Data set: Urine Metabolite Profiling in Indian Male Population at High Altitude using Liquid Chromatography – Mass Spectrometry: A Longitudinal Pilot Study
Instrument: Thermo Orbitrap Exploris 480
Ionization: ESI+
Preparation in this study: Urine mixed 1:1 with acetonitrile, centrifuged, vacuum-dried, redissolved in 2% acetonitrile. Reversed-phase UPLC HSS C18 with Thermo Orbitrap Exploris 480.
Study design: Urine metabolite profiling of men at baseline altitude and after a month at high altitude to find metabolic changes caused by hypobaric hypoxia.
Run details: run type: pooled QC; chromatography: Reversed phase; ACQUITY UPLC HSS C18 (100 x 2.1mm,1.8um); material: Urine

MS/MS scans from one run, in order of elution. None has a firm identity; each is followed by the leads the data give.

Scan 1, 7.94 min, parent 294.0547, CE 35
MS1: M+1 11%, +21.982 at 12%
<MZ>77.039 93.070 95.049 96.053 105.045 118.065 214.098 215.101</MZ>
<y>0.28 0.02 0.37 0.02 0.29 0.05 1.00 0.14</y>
<assignment>"C6H5+" "" "C6H7O+" "" "C6H5N2+" "C8H8N+" "C12H12N3O+" ""</assignment>
Ion C12H12N3O4S+, likely [M+H]+ of C12H11N3O4S; structure open.
Structure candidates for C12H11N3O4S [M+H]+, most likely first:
  (2-amino-5-phenyldiazenylphenyl) hydrogen sulfate, Nc1ccc(N=Nc2ccccc2)cc1OS(=O)(=O)O: 17%
  O=S(=O)(O)ONc1ccc(N=Nc2ccccc2)cc1 (in silico): 9%
  other: 74%

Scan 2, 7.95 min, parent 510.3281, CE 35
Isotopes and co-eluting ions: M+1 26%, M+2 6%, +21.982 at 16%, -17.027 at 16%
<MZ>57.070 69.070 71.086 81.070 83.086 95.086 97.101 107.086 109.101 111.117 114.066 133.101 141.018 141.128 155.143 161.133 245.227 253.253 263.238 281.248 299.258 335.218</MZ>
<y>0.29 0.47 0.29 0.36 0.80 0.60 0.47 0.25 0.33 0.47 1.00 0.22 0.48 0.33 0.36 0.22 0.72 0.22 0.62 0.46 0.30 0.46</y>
<assignment>"C4H9+" "C5H9+" "C5H11+" "C6H9+" "C6H11+" "C7H11+" "C7H13+" "C8H11+" "C8H13+" "C8H15+" "" "C10H13+" "C6H5O4+" "C9H17O+" "C10H19O+" "C12H17+" "C18H29+" "C17H33O+" "C18H31O+" "C18H33O2+" "C18H35O3+" ""</assignment>
Ion C24H48NO10+, likely [M+NH4]+ of C24H44O10; structure open.

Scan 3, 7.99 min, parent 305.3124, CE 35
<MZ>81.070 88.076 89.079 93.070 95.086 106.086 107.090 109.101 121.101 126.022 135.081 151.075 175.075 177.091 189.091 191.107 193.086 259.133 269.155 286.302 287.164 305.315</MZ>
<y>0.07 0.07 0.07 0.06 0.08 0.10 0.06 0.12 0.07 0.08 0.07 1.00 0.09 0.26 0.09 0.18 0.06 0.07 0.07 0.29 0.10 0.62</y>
Small ions: 95.086 C7H11+, 93.070 C7H9+, 88.076 C4H10NO+, 81.070 C6H9+.

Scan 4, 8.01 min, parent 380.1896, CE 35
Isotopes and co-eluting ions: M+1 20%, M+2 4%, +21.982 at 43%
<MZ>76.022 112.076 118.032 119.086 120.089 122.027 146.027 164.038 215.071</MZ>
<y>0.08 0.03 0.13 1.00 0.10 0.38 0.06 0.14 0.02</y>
<assignment>"C2H6NS+" "" "C4H8NOS+" "C9H11+" "" "C3H8NO2S+" "C5H8NO2S+" "C5H10NO3S+" ""</assignment>
Ion C20H30NO4S+, likely [M+H]+ of C20H29NO4S; structure open.

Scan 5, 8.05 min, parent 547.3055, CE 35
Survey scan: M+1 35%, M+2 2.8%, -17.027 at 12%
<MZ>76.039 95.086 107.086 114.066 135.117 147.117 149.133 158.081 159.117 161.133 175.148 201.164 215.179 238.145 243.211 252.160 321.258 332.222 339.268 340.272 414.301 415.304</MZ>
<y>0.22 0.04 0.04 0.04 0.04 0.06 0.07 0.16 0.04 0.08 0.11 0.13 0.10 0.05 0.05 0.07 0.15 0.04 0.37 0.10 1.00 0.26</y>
The ion is C26H47N2O8S+.

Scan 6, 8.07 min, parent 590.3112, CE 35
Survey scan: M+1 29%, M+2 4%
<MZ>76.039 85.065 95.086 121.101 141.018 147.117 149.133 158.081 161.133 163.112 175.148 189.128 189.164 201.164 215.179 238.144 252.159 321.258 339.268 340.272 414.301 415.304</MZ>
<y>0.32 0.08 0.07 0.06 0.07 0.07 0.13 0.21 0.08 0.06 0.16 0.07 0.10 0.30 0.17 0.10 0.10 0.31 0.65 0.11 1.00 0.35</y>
Candidate ion formulas, none certain: C27H48N3O9S+ 0.58. If right, neutral C27H47N3O9S, [M+H]+. If C27H48N3O9S+: assigned ions: 414.301 C26H40NO3+, 339.268 C24H35O+, 252.159 C14H22NO3+, 238.144 C13H20NO3+, 215.179 C16H23+, 201.164 C15H21+, 189.164 C14H21+, 189.128 C13H17O+, 175.148 C13H19+, 163.112 C11H15O+, 161.133 C12H17+, 158.081 C7H12NO3+, 149.133 C11H17+, 147.117 C11H15+, 141.018 C6H5O4+, 121.101 C9H13+, 95.086 C7H11+, 85.065 C5H9O+, 76.039 C2H6NO2+.

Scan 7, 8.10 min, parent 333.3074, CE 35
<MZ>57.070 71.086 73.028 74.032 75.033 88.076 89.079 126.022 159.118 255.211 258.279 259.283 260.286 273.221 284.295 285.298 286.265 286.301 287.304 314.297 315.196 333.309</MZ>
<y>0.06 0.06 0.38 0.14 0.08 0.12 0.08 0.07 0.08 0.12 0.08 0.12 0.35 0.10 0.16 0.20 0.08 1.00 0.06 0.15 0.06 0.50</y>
Small ions: 88.076 C4H10NO+, 73.028 C3H5O2+, 71.086 C5H11+, 57.070 C4H9+.

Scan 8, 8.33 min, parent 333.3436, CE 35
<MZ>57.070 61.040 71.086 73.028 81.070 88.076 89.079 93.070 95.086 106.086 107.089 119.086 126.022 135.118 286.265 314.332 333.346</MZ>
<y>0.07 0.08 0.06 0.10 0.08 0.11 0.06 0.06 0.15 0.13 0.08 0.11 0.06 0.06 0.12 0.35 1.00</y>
Small ions: 119.086 C9H11+, 106.086 C4H12NO2+, 95.086 C7H11+, 93.070 C7H9+, 88.076 C4H10NO+, 81.070 C6H9+, 73.028 C3H5O2+, 71.086 C5H11+, 57.070 C4H9+.

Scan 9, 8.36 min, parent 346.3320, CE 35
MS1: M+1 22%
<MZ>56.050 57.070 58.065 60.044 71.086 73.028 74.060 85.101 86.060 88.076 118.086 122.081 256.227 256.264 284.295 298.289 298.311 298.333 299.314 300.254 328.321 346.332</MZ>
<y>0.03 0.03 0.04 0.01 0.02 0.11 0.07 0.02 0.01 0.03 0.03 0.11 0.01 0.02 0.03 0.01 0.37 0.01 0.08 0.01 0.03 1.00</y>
<assignment>"C3H6N+" "C4H9+" "C3H8N+" "" "C5H11+" "C3H5O2+" "C3H8NO+" "C6H13+" "" "C4H10NO+" "C5H12NO2+" "C4H12NO3+" "" "C16H34NO+" "C18H38NO+" "" "C19H40NO+" "" "" "" "C20H42NO2+" "C20H44NO3+ (precursor)"</assignment>
[M+H]+ of C20H43NO3; a weak lead is N,N-bis(2-hydroxyethyl)hexadecan-1-amine oxide, CCCCCCCCCCCCCCCC[N+]([O-])(CCO)CCO or something close to it. Likely class: Organonitrogen compounds.
Structure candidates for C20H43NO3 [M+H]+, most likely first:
  N,N-bis(2-hydroxyethyl)hexadecan-1-amine oxide, CCCCCCCCCCCCCCCC[N+]([O-])(CCO)CCO: 59%
  other: 41%

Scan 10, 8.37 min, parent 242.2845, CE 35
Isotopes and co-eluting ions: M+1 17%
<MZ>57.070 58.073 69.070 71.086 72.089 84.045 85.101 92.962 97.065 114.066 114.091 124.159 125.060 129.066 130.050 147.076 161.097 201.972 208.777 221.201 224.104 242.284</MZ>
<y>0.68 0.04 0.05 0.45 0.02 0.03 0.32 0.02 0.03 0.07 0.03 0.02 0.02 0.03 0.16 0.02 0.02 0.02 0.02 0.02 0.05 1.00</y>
<assignment>"C4H9+" "" "C5H9+" "C5H11+" "" "" "C6H13+" "" "" "" "" "" "" "" "" "" "" "" "" "" "" "C16H36N+ (precursor)"</assignment>
Best ion formula, uncertain: C16H36N+. A better scan would help confirm this.

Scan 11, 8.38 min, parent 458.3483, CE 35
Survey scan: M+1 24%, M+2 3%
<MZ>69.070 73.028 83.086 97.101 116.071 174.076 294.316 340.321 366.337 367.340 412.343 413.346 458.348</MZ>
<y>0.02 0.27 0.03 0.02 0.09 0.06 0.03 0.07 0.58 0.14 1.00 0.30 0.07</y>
<assignment>"" "C3H5O2+" "" "" "C5H10NO2+" "C7H12NO4+" "" "C21H42NO2+" "C23H44NO2+" "" "C24H46NO4+" "" "C25H48NO6+ (precursor)"</assignment>
Best ion formula, uncertain: C25H48NO6+.
Structure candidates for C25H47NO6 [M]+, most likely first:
  tris(1-carboxyethyl)-hexadecylazanium, CCCCCCCCCCCCCCCC[N+](C(C)C(=O)[O-])(C(C)C(=O)O)C(C)C(=O)O: 24%
  other: 76%

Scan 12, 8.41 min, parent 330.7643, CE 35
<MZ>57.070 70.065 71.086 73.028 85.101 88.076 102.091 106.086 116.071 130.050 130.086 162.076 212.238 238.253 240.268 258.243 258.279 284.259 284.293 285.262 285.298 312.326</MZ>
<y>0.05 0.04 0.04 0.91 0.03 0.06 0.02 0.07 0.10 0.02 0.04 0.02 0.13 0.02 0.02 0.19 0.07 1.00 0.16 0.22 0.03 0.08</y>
Small ions: 116.071 C5H10NO2+, 106.086 C4H12NO2+, 88.076 C4H10NO+, 73.028 C3H5O2+, 57.070 C4H9+.

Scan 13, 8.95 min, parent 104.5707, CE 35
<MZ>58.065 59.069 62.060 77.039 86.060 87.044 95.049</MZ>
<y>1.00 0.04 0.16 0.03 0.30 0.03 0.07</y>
No annotation.

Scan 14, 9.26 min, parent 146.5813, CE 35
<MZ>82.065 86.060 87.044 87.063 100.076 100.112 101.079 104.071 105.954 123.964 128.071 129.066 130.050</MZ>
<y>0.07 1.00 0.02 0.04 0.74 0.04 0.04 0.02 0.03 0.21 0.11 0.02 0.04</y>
No confident match or formula.

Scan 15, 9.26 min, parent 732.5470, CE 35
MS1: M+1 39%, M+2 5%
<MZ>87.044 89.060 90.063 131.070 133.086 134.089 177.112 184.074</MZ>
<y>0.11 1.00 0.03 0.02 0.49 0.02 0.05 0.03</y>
<assignment>"C4H7O2+" "C4H9O2+" "" "" "C6H13O3+" "" "C8H17O4+" ""</assignment>
[M+NH4]+ of C36H74O13; a weak lead is CCCCCCCCCCCCOCCOCCOCCOCCOCCOCCOCCOCCOCCOCCOCCOCCO or something close to it.
Structure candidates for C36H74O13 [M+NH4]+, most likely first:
  CCCCCCCCCCCCOCCOCCOCCOCCOCCOCCOCCOCCOCCOCCOCCOCCO: 59%
  CCCCCCCCCCCCC(O)COCCOCCOCCOCCOCCOCCOCCOCCOCCOCCOCCO: 3%
  other: 38%

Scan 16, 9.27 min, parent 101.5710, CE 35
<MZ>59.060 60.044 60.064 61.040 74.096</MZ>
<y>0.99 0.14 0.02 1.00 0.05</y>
No confident match or formula.

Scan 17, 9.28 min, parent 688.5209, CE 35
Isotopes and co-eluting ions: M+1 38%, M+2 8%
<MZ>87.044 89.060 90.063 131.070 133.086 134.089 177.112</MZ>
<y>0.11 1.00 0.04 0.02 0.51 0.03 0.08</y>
<assignment>"C4H7O2+" "C4H9O2+" "" "" "C6H13O3+" "" "C8H17O4+"</assignment>
Ion C34H74NO12+, likely [M+NH4]+ of C34H70O12; structure open.
Structure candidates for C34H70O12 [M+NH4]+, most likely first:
  CCCCCCCCCCCCOCCOCCOCCOCCOCCOCCOCCOCCOCCOCCOCCO: 36%
  CCCCCCCCCCC(C)OCCOCCOCCOCCOCCOCCOCCOCCOCCOCCOCCO (in silico): 4%
  other: 60%

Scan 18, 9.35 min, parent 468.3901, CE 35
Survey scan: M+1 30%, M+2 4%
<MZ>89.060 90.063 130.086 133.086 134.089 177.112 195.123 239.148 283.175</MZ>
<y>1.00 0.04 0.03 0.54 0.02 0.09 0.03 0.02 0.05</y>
<assignment>"" "" "" "" "" "" "" "" "C12H27O7+"</assignment>
Ion C24H54NO7+, likely [M+NH4]+ of C24H50O7; structure open.
Structure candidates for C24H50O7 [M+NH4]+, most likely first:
  Hexaethylene glycol monododecyl ether, CCCCCCCCCCCCOCCOCCOCCOCCOCCOCCO: 15%
  CCCCCCCCCCC(C)OCCOCCOCCOCCOCCOCCO (in silico): 5%
  CCCCCCCC(CCCC)OCCOCCOCCOCCOCCOCCO: 4%
  other: 76%

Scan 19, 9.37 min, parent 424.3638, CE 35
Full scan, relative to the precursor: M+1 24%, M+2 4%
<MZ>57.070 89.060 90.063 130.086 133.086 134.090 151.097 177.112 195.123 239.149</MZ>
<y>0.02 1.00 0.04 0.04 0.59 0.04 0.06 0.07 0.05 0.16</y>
<assignment>"" "" "" "" "" "" "C6H15O4+" "" "C8H19O5+" "C10H23O6+"</assignment>
[M+NH4]+ of C22H46O6; probably Laureth-5, CCCCCCCCCCCCOCCOCCOCCOCCOCCO or a near isomer.
Structure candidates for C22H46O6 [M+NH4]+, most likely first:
  Laureth-5, CCCCCCCCCCCCOCCOCCOCCOCCOCCO: 79%
  other: 21%

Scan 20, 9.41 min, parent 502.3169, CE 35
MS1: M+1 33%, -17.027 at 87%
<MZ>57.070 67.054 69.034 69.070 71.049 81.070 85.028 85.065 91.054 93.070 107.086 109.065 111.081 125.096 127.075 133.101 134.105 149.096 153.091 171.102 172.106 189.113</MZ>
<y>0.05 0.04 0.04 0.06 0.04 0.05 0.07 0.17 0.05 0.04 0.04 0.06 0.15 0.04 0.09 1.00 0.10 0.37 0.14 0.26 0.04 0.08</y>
<assignment>"C4H9+" "" "C4H5O+" "C5H9+" "" "C6H9+" "C4H5O2+" "C5H9O+" "C7H7+ benzyl/tropylium" "" "" "C7H9O+" "C7H11O+" "" "C7H11O2+" "C10H13+" "" "C10H13O+" "C9H13O2+" "C9H15O3+" "" "C9H17O4+"</assignment>
[M+NH4]+ of C29H40O6, probably CCCc1ccc(C2OC(C(O)CO)C3OC(c4ccc(CCC)cc4)OC(CCC)C3O2)cc1.
Structure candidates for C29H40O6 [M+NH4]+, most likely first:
  CCCc1ccc(C2OC(C(O)CO)C3OC(c4ccc(CCC)cc4)OC(CCC)C3O2)cc1: 81%
  other: 19%

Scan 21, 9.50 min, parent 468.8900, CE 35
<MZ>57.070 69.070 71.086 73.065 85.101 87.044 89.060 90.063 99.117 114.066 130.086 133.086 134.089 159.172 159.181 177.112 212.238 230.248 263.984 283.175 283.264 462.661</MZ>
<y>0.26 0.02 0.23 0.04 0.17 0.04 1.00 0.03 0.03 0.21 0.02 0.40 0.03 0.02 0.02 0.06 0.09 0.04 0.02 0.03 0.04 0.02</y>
Small ions: 133.086 C6H13O3+, 114.066 C4H8N3O+, 89.060 C4H9O2+, 85.101 C6H13+, 71.086 C5H11+, 57.070 C4H9+.

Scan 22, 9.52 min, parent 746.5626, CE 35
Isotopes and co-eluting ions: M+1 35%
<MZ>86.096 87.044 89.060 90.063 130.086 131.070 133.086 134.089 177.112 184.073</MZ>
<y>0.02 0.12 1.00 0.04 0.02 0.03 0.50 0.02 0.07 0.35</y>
Small ions: 133.086 C6H13O3+, 89.060 C4H9O2+, 87.044 C4H7O2+.
